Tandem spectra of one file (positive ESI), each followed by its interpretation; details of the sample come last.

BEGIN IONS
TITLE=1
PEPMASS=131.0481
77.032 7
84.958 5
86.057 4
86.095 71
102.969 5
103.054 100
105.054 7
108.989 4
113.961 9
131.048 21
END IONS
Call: Losses from the precursor: CO to 103.054. By mass alone: 103.054 C8H7+. Retention 53 s.

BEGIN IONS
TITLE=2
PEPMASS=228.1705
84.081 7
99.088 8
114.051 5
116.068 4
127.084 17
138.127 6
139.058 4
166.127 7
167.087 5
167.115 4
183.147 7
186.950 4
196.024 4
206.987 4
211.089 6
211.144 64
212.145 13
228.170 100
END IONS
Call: Tentative composition C11H22N3O2+. Retention 53 s.
Ranked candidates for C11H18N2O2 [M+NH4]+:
Cyclo(proline-leucine), CC(C)CC1NC(=O)C2CCCN2C1=O, p=26%
not listed, p=74%
Annotated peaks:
84.081 = C5H10N+
138.127 = C9H16N+ (C2H6N2O2 lost)
167.115 = C9H15N2O+ (C2H7NO lost)
183.147 = C10H19N2O+ (CH3NO lost)
211.144 = C11H19N2O2+ (NH3 lost)
228.170 = C11H22N3O2+ precursor

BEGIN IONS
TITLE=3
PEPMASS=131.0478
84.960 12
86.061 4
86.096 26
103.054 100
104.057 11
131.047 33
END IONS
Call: Losses from the precursor: CO to 103.054. By mass alone: 103.054 C8H7+. Retention 54 s.

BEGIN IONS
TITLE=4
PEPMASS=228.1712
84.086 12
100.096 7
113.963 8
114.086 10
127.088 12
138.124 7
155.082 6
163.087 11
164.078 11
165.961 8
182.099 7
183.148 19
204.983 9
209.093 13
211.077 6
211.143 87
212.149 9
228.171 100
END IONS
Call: Tentative composition C11H22N3O2+. This spectrum alone may not be enough to confirm it. Retention 54 s.
Annotated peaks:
155.082 = C7H11N2O2+ (C4H11N lost)
183.148 = C10H19N2O+ (CH3NO lost)
211.143 = C11H19N2O2+ (NH3 lost)
228.171 = C11H22N3O2+ precursor

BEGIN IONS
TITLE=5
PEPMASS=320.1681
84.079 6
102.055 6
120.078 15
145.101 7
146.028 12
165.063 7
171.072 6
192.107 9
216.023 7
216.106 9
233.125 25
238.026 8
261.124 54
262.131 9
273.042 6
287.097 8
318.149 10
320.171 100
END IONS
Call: By mass alone: 145.101 C11H13+, 102.055 C4H8NO2+, 84.079 C5H10N+. Retention 57 s.

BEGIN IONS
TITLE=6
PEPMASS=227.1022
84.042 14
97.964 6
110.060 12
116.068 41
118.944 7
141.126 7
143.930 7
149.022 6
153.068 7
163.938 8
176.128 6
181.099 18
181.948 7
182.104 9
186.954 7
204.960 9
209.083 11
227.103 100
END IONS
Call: Composition C10H15N2O4+; not identified further. A better scan would help confirm this. Retention 61 s.

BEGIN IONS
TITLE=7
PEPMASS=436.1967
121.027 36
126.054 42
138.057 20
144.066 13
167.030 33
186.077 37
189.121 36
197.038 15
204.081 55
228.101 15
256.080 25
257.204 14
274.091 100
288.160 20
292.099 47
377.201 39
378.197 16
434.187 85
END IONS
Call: Tentative composition C22H30NO8+. Retention 62 s.
Annotated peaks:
121.027 = C7H5O2+
126.054 = C6H8NO2+
144.066 = C6H10NO3+
204.081 = C15H10N+
228.101 = C14H14NO2+
256.080 = C11H14NO6+
274.091 = C11H16NO7+
288.160 = C17H22NO3+
292.099 = C11H18NO8+

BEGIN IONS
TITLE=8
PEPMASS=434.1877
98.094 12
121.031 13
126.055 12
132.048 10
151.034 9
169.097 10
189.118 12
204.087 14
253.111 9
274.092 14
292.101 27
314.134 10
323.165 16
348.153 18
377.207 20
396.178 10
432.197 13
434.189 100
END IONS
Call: Not annotated. Retention 64 s.

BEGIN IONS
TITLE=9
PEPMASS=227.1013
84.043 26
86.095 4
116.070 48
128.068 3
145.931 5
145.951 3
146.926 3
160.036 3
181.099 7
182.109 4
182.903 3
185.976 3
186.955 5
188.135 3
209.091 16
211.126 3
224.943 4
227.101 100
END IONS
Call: C10H15N2O4+; most likely C10H14N2O4 as [M+H]+. No structure assigned. Class: Carboxylic acids and derivatives. A better scan would help confirm this. Retention 65 s.
Annotated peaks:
84.043 = C4H6NO+
86.095 = C5H12N+
116.070 = C5H10NO2+
209.091 = C10H13N2O3+ (H2O lost)
227.101 = C10H15N2O4+ precursor

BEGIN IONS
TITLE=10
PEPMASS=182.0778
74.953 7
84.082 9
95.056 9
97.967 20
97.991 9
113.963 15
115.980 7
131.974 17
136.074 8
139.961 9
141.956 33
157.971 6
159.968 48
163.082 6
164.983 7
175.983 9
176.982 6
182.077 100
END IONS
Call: Likely inorganic or metal-containing ion. Retention 66 s.

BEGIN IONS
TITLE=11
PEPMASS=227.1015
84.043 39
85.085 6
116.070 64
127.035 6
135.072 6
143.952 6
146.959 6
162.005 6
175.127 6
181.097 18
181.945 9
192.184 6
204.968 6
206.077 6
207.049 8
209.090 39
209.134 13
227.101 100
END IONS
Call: C10H15N2O4+; most likely C10H14N2O4 as [M+H]+. No structure assigned. Class: Carboxylic acids and derivatives. A better scan would help confirm this. Retention 68 s.
Annotated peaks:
84.043 = C4H6NO+
116.070 = C5H10NO2+
181.097 = C9H13N2O2+ (CH2O2 lost)
209.090 = C10H13N2O3+ (H2O lost)
227.101 = C10H15N2O4+ precursor

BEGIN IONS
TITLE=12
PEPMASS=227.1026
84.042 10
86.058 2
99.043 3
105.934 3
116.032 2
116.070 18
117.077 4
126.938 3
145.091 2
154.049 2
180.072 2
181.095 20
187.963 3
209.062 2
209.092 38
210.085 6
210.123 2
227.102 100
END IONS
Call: C10H15N2O4+; most likely C10H14N2O4 as [M+H]+. No structure assigned. A better scan would help confirm this. Retention 70 s.
Annotated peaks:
86.058 = C4H8NO+
99.043 = C5H7O2+
116.070 = C5H10NO2+
154.049 = C7H8NO3+ (C3H7NO lost)
181.095 = C9H13N2O2+ (CH2O2 lost)
209.092 = C10H13N2O3+ (H2O lost)
227.102 = C10H15N2O4+ precursor

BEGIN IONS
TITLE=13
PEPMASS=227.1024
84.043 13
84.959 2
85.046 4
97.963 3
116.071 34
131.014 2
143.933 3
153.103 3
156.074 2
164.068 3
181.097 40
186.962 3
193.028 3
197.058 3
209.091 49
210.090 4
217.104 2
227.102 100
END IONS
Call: Tentatively PyroGlu-Pro, O=C1CCC(C(=O)N2CCCC2C(=O)O)N1 or a related isomer (C10H14N2O4, [M+H]+). Class: Carboxylic acids and derivatives. Retention 72 s.
Ranked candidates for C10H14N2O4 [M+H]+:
PyroGlu-Pro, O=C1CCC(C(=O)N2CCCC2C(=O)O)N1, p=51%
CC1=NC(C(=O)N2CCCC2C(=O)O)CO1, p=5%
Cyclo(Pro-Glu), O=C(O)CCC1NC(=O)C2CCCN2C1=O, p=3%
not listed, p=41%
Annotated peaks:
84.043 = C4H6NO+
116.071 = C5H10NO2+
164.068 = C9H10NO2+ (CH5NO2 lost)
181.097 = C9H13N2O2+ (CH2O2 lost)
209.091 = C10H13N2O3+ (H2O lost)
227.102 = C10H15N2O4+ precursor

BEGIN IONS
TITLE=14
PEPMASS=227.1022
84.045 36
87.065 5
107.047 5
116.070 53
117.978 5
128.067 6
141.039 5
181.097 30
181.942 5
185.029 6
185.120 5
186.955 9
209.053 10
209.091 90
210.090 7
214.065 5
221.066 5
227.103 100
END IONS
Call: C10H15N2O4+; most likely C10H14N2O4 as [M+H]+. No structure assigned. A better scan would help confirm this. Retention 73 s.
Annotated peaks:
84.045 = C4H6NO+
116.070 = C5H10NO2+
181.097 = C9H13N2O2+ (CH2O2 lost)
209.091 = C10H13N2O3+ (H2O lost)
227.103 = C10H15N2O4+ precursor

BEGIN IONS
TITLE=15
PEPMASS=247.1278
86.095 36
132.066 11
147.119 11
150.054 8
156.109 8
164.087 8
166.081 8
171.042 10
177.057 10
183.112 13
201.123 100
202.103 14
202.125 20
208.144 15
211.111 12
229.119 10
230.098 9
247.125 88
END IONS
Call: Tentative composition C10H19N2O5+. Class: Carboxylic acids and derivatives. Retention 74 s.
Annotated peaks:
86.095 = C5H12N+
132.066 = C5H10NO3+
150.054 = C8H8NO2+ (C2H11NO3 lost)
183.112 = C9H15N2O2+ (CH2O2 + H2O lost)
201.123 = C9H17N2O3+ (CH2O2 lost)
229.119 = C10H17N2O4+ (H2O lost)
247.125 = C10H19N2O5+ precursor

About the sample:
Species: Homo sapiens
Mass spectrometer: maXis
Study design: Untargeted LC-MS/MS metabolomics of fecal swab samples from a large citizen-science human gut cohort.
Material: feces
Extract: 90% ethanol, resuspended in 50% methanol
Clinical group: unhealthy (not otherwise specified)
Data set: AmericanGut3K dataset
Keywords: Fecal
Repository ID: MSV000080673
